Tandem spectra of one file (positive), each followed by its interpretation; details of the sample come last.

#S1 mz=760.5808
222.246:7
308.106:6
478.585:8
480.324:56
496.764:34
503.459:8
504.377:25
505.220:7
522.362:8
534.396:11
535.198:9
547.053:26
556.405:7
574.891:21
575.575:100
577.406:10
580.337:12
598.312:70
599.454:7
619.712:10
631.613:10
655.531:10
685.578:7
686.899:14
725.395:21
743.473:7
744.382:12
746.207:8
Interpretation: Tentative composition C42H83NO8P+. A better scan would help confirm this. Retention time: 40.8 min. CE 35.

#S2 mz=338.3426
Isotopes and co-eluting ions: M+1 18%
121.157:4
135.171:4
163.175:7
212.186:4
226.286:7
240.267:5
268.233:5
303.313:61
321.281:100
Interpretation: The ion is C22H44NO+. A better scan would help confirm this. Some main peaks are unassigned, so the spectrum may be mixed. Retention time: 40.8 min. CE 35.

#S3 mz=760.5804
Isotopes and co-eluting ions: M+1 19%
281.214:5
461.522:4
465.567:5
476.257:5
478.542:8
479.735:4
498.360:18 C24H53NO7P+
502.747:19
503.481:7 C34H63O2+
504.589:7
534.951:15
547.330:6
553.570:10 C40H73+
558.208:5
573.320:7
575.392:100
580.525:5
595.543:5
598.244:36
599.772:4
612.269:6
618.264:9
619.379:7
662.641:10
704.216:6
717.099:6
726.835:6
742.352:31
Interpretation: Tentatively the lipid PC 34:1 (C42H83NO8P, [M]+). A better scan would help confirm this. Retention time: 40.8 min. CE 35.

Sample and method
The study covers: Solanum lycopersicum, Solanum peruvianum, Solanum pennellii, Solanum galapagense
Instrument: LTQ-FT (Thermo Fisher Scientific)
Sample: organism: Solanum pimpinellifolium; tissue: fruit; cultivar: LA1589
Dataset: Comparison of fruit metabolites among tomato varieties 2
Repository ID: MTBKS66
